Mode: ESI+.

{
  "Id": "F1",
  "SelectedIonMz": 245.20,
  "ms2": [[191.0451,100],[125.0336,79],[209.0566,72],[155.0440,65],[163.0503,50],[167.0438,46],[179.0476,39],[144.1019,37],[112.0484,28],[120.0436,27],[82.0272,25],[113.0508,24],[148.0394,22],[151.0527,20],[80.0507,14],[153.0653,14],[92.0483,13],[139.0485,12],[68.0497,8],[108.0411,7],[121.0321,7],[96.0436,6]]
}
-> Reads as inorganic or metal-containing ion. This scan alone may not settle the call. Retention 1.2 min.

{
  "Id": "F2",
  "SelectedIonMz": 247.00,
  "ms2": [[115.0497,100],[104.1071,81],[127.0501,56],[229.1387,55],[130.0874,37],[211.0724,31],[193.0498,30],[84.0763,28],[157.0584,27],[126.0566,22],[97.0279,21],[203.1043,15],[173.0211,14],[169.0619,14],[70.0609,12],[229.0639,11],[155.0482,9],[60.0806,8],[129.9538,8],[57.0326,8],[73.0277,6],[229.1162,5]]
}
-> Reads as inorganic or metal-containing ion. This scan alone may not settle the call. Retention 1.2 min.

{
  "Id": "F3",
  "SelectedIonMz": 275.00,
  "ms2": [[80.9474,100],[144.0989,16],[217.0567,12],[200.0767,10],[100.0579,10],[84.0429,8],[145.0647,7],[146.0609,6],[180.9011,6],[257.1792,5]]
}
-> Reads as inorganic or metal-containing ion. This scan alone may not settle the call. Retention 1.2 min.

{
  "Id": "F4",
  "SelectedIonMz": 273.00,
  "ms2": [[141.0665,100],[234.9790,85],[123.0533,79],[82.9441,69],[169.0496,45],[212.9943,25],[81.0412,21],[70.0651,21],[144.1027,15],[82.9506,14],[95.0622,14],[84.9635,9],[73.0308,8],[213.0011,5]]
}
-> Reads as inorganic or metal-containing ion. This scan alone may not settle the call. Retention 1.2 min.

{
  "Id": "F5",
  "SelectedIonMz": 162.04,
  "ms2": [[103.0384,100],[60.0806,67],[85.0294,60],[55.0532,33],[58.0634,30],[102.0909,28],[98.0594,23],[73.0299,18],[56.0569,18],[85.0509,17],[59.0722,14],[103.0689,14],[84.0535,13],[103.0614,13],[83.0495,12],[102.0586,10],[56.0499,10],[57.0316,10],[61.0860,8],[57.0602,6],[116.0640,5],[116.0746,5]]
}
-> Fragments with one fitting formula: 83.0495 C5H7O+, 56.0499 C3H6N+. Retention 1.2 min.

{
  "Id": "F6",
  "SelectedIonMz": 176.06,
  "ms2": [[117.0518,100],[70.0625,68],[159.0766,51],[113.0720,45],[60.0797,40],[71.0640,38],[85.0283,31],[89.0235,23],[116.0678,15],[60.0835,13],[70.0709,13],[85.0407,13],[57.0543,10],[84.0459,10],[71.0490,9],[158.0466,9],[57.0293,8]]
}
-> Reads as inorganic or metal-containing ion. This scan alone may not settle the call. Retention 1.2 min.

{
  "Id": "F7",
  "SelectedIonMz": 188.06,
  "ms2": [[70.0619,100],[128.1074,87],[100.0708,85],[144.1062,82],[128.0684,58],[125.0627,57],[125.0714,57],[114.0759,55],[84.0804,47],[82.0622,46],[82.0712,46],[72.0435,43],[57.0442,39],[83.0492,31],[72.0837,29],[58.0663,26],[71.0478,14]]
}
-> Reads as inorganic or metal-containing ion. This scan alone may not settle the call. Retention 1.2 min.

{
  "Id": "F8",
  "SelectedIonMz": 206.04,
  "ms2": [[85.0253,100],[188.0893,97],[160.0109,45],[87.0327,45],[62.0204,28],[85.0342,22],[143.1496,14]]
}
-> Reads as inorganic or metal-containing ion. This scan alone may not settle the call. Retention 1.2 min.

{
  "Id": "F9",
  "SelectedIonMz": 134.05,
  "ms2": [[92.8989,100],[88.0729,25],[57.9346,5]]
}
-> Reads as inorganic or metal-containing ion. This scan alone may not settle the call. Retention 1.2 min.

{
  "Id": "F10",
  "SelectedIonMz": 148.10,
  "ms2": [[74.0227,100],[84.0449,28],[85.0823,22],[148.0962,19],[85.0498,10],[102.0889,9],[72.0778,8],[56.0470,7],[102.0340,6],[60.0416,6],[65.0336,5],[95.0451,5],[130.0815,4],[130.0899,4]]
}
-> Reads as inorganic or metal-containing ion. This scan alone may not settle the call. Retention 1.2 min.

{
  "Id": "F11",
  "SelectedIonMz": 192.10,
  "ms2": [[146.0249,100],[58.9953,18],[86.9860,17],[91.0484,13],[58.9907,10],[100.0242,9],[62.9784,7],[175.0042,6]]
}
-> Reads as inorganic or metal-containing ion. This scan alone may not settle the call. Retention 1.2 min.

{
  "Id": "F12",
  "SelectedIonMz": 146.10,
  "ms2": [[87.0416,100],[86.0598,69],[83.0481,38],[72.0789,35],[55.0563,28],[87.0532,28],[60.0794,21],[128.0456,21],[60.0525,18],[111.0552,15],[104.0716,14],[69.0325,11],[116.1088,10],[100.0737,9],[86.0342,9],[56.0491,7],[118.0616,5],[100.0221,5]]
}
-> Reads as inorganic or metal-containing ion. This scan alone may not settle the call. Retention 1.2 min.

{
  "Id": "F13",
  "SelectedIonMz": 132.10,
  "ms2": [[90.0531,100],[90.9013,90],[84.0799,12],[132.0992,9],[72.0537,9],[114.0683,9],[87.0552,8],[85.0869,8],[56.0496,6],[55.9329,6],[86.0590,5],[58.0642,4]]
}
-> Fragments with one fitting formula: 87.0552 C3H7N2O+, 56.0496 C3H6N+. Retention 1.2 min.

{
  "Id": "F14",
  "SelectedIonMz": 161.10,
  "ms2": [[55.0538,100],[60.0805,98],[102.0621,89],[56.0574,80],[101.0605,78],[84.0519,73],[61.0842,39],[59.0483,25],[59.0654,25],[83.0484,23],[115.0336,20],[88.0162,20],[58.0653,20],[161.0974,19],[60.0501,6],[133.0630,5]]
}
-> Reads as inorganic or metal-containing ion. This scan alone may not settle the call. Retention 1.2 min.

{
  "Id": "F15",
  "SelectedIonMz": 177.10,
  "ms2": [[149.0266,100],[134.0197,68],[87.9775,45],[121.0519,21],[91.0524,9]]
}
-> Reads as inorganic or metal-containing ion. This scan alone may not settle the call. Retention 1.2 min.

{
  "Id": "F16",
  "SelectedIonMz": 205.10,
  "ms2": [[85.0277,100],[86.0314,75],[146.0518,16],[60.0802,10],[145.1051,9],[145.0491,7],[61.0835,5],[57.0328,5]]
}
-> Reads as inorganic or metal-containing ion. This scan alone may not settle the call. Retention 1.2 min.

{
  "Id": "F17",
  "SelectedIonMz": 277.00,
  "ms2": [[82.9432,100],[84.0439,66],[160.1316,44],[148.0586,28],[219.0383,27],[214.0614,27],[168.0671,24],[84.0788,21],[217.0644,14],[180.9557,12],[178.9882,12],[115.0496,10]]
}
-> Reads as inorganic or metal-containing ion. This scan alone may not settle the call. Retention 1.2 min.

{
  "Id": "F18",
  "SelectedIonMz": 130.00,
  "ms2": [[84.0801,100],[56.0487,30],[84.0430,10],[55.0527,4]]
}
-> Reads as inorganic or metal-containing ion. This scan alone may not settle the call. Retention 1.2 min.

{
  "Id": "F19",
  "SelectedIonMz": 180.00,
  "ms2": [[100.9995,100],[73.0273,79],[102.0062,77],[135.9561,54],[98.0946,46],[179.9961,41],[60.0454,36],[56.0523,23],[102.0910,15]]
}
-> Reads as inorganic or metal-containing ion. This scan alone may not settle the call. Retention 1.2 min.

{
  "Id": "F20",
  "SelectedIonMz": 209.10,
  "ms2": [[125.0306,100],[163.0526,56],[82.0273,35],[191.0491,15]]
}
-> Reads as inorganic or metal-containing ion. This scan alone may not settle the call. Retention 1.2 min.

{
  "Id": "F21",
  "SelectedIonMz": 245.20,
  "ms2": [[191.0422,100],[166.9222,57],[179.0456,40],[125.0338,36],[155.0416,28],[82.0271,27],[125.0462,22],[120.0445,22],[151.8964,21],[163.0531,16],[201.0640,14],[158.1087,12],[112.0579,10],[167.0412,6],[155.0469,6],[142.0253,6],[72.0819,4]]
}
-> Reads as inorganic or metal-containing ion. This scan alone may not settle the call. Retention 1.2 min.

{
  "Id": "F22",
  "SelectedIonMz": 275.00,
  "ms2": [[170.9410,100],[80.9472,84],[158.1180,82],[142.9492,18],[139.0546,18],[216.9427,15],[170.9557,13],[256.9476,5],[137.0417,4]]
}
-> Reads as inorganic or metal-containing ion. Retention 1.2 min.

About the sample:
Organism or sample type: Mus musculus
Acquired on: ABI Sciex 5600 TripleTOF
Preparation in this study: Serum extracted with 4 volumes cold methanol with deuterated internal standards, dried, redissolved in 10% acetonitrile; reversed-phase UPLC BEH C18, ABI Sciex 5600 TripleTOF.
Run details: treatment: none (chow diet); material: serum; genotype: wild type; chromatography: Reversed phase; ACQUITY UPLC BEH C18 (100 x 2.1mm,1.7um)
Data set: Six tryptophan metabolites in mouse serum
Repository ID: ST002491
